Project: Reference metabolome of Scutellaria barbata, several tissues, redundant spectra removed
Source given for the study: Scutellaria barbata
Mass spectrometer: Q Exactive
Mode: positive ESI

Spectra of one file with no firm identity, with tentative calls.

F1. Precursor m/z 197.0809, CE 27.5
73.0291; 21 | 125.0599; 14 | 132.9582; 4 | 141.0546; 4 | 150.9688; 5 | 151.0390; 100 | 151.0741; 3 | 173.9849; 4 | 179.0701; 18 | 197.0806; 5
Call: Losses from the precursor: H2O to 179.0701, C2H6O to 151.0390. [M+H]+ of C10H12O4; best candidate, uncertain: beta-Hydroxypropiovanillone, COc1cc(C(=O)CCO)ccc1O. Likely class: Organooxygen compounds. Estimated probability 0.62.
Chance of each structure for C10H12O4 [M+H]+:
- beta-Hydroxypropiovanillone, COc1cc(C(=O)CCO)ccc1O (62%)
- not listed (38%)

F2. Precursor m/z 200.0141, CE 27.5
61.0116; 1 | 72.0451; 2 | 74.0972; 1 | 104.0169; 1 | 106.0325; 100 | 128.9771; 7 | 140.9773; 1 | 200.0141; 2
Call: Fragments: 128.9771 CH6O3PS+, 106.0325 C3H8NOS+. Ion formula probably C4H11NO4PS+. Estimated probability 0.52.
Chance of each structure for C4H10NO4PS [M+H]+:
- methoxy-[2-(methylamino)-2-oxoethyl]sulfanylphosphinic acid, CNC(=O)CSP(=O)(O)OC (46%)
- not listed (54%)

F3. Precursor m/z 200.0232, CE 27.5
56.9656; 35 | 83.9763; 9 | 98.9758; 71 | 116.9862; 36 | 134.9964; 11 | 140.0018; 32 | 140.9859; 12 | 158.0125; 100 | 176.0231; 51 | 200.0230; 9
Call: Reads as calcium adduct ion (CaC6H10NO4+). Estimated probability 0.80.

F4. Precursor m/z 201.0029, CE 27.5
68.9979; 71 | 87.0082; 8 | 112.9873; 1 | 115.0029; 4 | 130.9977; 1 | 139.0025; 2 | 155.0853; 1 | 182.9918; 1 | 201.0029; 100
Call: [M+H]+ of C7H4O7, probably Meconic acid, O=C(O)c1cc(=O)c(O)c(C(=O)O)o1. Likely class: Pyrans. Estimated probability 0.76.
Chance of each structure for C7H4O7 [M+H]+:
- Meconic acid, O=C(O)c1cc(=O)c(O)c(C(=O)O)o1 (76%)
- not listed (24%)

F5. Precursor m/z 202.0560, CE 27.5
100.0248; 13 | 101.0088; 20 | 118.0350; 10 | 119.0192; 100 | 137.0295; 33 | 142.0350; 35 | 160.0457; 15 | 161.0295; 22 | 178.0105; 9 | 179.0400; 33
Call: Losses from the precursor: C2H2O to 160.0457, C2H4O2 to 142.0350. Formula: undetermined. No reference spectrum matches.

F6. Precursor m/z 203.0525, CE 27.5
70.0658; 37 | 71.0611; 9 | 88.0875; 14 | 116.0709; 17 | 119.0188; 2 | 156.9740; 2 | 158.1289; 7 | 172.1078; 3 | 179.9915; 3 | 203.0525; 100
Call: Formula: undetermined. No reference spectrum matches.

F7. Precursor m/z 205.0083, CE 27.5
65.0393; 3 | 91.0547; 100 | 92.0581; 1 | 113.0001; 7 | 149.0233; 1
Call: Ion formula probably C7H10O3PS+. Estimated probability 0.51.
Chance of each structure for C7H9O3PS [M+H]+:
- phosphanylsulfonyloxymethylbenzene, O=S(=O)(P)OCc1ccccc1 (10%)
- not listed (90%)

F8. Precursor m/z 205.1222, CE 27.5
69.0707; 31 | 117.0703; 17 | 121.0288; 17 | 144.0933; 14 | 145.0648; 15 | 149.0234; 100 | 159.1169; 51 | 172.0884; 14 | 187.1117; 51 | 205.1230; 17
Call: Losses from the precursor: H2O to 187.1117, CH2O2 to 159.1169. Ion formula C13H17O2+; adduct and structure open. Estimated probability 1.00.

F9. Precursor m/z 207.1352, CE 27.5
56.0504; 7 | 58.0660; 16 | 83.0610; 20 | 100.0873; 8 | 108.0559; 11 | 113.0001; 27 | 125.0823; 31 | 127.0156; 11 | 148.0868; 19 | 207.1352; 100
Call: Ion formula probably C9H15N6+. Likely class: Triazines. Estimated probability 0.75.

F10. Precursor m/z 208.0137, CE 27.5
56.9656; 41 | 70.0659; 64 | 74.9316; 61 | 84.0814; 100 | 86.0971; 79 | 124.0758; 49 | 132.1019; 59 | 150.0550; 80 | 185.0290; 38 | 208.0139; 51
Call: Formula: undetermined. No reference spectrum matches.

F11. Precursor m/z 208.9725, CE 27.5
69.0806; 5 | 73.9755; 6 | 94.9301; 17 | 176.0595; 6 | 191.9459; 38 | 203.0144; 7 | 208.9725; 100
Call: Reads as inorganic or metal-containing ion. Estimated probability 0.65.

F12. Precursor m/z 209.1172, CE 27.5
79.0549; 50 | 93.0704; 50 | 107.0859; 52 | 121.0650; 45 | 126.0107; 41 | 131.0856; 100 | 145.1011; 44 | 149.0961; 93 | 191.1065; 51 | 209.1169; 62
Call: Losses from the precursor: H2O to 191.1065, C2H4O2 to 149.0961, CH2O2 + H2O to 145.1011. Fragments: 149.0961 C10H13O+, 131.0856 C10H11+, 107.0859 C8H11+. [M+H-H2O]+ of C12H18O4; a weak lead is 12-hydroxyjasmonic acid, O=C(O)CC1CCC(=O)C1CC=CCCO or something close to it. Estimated probability 0.63.
Chance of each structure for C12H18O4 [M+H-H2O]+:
- 12-hydroxyjasmonic acid, O=C(O)CC1CCC(=O)C1CC=CCCO (22%)
- 4'-hydroxyjasmonic acid, CC(O)C=CCC1C(=O)CCC1CC(=O)O (6%)
- not listed (72%)

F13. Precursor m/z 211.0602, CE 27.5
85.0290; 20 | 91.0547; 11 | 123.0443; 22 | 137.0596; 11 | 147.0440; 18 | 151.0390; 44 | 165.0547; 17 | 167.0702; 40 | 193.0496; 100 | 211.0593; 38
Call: Losses from the precursor: H2O to 193.0496, CO2 to 167.0702, C2H4O2 to 151.0390, CH2O2 + H2O to 147.0440. Assigned ions: 193.0496 C10H9O4+, 167.0702 C9H11O3+, 151.0390 C8H7O3+. [M+H]+ of C10H10O5; best candidate, uncertain: 2,4-diacetylphloroglucinol, CC(=O)c1c(O)cc(O)c(C(C)=O)c1O. Likely class: Organooxygen compounds. Estimated probability 0.56.
Chance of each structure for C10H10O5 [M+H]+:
- 2,4-diacetylphloroglucinol, CC(=O)c1c(O)cc(O)c(C(C)=O)c1O (56%)
- 3,5-diacetyl-4-hydroxy-6-methylpyran-2-one, CC(=O)c1c(C)oc(=O)c(C(C)=O)c1O (6%)
- not listed (38%)

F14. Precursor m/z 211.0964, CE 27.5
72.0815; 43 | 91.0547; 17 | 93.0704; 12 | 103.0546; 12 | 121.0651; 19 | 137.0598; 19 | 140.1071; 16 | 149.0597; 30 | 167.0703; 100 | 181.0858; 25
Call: Losses from the precursor: CH2O to 181.0858. Ion formula probably C11H15O4+. This spectrum alone may not be enough to confirm it. Estimated probability 0.84.
Chance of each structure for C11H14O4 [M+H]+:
- 3-(4-hydroxy-3,5-dimethoxyphenyl)propanal, COc1cc(CCC=O)cc(OC)c1O (11%)
- not listed (89%)

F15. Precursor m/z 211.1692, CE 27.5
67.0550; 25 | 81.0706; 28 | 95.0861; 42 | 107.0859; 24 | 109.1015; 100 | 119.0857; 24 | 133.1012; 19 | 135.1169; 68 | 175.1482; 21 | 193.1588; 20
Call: Losses from the precursor: H2O to 193.1588, 2 H2O to 175.1482. Peaks explained: 135.1169 C10H15+, 109.1015 C8H13+, 95.0861 C7H11+. C13H23O2+; most likely C13H22O2 as [M+H]+. No structure assigned. Estimated probability 0.83.

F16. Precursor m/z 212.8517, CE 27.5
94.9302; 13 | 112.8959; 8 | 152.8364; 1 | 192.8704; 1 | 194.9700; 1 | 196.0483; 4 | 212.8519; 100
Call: Reads as inorganic or metal-containing ion. Estimated probability 0.65.

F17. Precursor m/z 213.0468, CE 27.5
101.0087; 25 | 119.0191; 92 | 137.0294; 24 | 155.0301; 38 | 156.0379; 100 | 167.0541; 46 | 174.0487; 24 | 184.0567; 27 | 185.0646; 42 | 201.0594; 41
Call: Formula: undetermined. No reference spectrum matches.

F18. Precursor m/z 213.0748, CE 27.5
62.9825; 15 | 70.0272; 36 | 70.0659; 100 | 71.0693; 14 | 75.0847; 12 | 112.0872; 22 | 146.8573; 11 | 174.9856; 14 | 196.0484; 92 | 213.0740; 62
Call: Losses from the precursor: NH3 to 196.0484. Formula: undetermined. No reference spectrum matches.

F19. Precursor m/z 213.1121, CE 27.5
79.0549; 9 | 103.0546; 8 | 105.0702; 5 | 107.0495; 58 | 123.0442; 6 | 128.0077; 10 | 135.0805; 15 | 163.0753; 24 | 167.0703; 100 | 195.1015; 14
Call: Losses from the precursor: H2O to 195.1015, C2H6O to 167.0703. [M+H]+ of C11H16O4; best candidate, uncertain: 4-(3-hydroxypropyl)-2,6-dimethoxyphenol, COc1cc(CCCO)cc(OC)c1O. Likely class: Phenols. Estimated probability 0.66.
Chance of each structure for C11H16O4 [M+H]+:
- 4-(3-hydroxypropyl)-2,6-dimethoxyphenol, COc1cc(CCCO)cc(OC)c1O (66%)
- not listed (34%)

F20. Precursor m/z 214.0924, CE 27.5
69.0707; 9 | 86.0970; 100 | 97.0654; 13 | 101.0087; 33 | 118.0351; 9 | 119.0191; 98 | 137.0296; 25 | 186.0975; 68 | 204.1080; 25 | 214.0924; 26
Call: Losses from the precursor: CO to 186.0975. Formula: undetermined. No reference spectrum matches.

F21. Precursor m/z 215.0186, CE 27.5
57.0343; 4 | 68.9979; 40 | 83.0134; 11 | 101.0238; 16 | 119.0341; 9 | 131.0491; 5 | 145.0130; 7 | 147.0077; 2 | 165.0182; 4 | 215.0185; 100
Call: Main product ions: 145.0130 C5H5O5+, 101.0238 C4H5O3+, 83.0134 C4H3O2+, 68.9979 C3HO2+. Ion formula probably C8H7O7+. Estimated probability 0.82.

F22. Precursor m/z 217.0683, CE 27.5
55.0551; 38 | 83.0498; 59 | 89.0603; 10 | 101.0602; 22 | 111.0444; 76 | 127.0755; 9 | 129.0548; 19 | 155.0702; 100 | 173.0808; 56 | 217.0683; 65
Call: Ion formula probably C7H14NaO6+. This spectrum alone may not be enough to confirm it. Estimated probability 0.78.

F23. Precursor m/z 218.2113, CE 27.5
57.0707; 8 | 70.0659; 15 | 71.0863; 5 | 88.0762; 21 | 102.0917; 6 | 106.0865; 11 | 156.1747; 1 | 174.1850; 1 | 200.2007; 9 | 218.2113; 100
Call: Losses from the precursor: H2O to 200.2007. Assigned ions: 200.2007 C12H26NO+, 106.0865 C4H12NO2+, 102.0917 C5H12NO+, 88.0762 C4H10NO+, 70.0659 C4H8N+, 57.0707 C4H9+. [M+H]+ of C12H27NO2; best candidate, uncertain: 2-[2-hydroxyethyl(octyl)amino]ethanol, CCCCCCCCN(CCO)CCO. Likely class: Organonitrogen compounds. Estimated probability 0.60.
Chance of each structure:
- 2-[2-hydroxyethyl(octyl)amino]ethanol, CCCCCCCCN(CCO)CCO as [M+H]+ (60%)
- Dodecanoic acid, CCCCCCCCCCCC(=O)O as [M+NH4]+ (7%)
- not listed (33%)

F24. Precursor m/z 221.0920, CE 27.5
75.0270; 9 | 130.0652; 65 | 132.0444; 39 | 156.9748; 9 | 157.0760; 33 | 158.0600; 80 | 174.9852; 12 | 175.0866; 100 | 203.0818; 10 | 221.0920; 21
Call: Losses from the precursor: CH2O2 to 175.0866, CH2O2 + H2O to 157.0760. [M+H]+ of C11H12N2O3; best candidate, uncertain: Oxindolylalanine, NC(CC1C(=O)Nc2ccccc21)C(=O)O. Estimated probability 0.63.
Chance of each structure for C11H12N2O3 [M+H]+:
- Oxindolylalanine, NC(CC1C(=O)Nc2ccccc21)C(=O)O (63%)
- O=C(O)C1CC2c3ccccc3NOC2N1 (4%)
- 2-(3-amino-2-oxo-3,4-dihydro-1H-quinolin-4-yl)acetic acid, NC1C(=O)Nc2ccccc2C1CC(=O)O (4%)
- O=C(O)C1CC2(O)c3ccccc3NC2N1 (3%)
- not listed (26%)

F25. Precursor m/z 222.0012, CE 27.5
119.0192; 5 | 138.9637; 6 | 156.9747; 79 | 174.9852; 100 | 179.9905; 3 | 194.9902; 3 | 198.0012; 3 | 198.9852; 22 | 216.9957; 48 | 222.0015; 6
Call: Reads as inorganic or metal-containing ion. Estimated probability 0.80.

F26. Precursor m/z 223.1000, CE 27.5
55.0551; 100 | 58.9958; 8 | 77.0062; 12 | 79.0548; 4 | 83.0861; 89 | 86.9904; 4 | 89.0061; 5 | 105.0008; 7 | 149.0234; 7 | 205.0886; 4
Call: C9H19O4S+; most likely C9H18O4S as [M+H]+. No structure assigned. Estimated probability 0.87.

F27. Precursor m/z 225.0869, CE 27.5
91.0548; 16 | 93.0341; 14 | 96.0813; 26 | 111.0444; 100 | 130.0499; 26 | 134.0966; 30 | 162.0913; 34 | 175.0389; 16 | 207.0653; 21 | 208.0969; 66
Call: Fragment formulas: 134.0966 C9H12N+, 130.0499 C5H8NO3+, 111.0444 C6H7O2+. C10H13N2O4+; most likely C10H12N2O4 as [M+H]+. No structure assigned. Estimated probability 0.78.

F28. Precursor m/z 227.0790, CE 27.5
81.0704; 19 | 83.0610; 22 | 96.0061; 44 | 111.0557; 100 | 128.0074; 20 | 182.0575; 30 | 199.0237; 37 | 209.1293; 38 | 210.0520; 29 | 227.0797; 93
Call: Losses from the precursor: NH3 to 210.0520, CH3NO to 182.0575. Fragments: 210.0520 C11H9NNaO2+, 182.0575 C10H9NNaO+, 111.0557 C5H7N2O+, 96.0061 C2H3NNaO2+. [M+Na]+ of C11H12N2O2; best candidate, uncertain: Tryptophan, NC(Cc1c[nH]c2ccccc12)C(=O)O. Estimated probability 0.57.
Chance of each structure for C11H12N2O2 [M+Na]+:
- Tryptophan, NC(Cc1c[nH]c2ccccc12)C(=O)O (57%)
- not listed (43%)

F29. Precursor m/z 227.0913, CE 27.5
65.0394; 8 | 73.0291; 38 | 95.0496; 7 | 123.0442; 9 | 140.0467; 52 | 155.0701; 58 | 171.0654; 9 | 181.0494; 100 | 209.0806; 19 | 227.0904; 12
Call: Losses from the precursor: H2O to 209.0806, C2H6O to 181.0494. [M+H]+ of C11H14O5; best candidate, uncertain: COc1cc(C(=O)CCO)cc(OC)c1O. Likely class: Organooxygen compounds. Estimated probability 0.67.
Chance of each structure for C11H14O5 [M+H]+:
- COc1cc(C(=O)CCO)cc(OC)c1O (67%)
- not listed (33%)

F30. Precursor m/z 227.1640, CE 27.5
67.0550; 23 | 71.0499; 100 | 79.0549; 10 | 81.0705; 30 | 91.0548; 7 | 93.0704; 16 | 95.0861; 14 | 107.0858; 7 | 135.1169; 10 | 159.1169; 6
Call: A weak lead: FA 12:2;O methyl ester, C13H22O3, [M+H]+. Estimated probability 0.59.
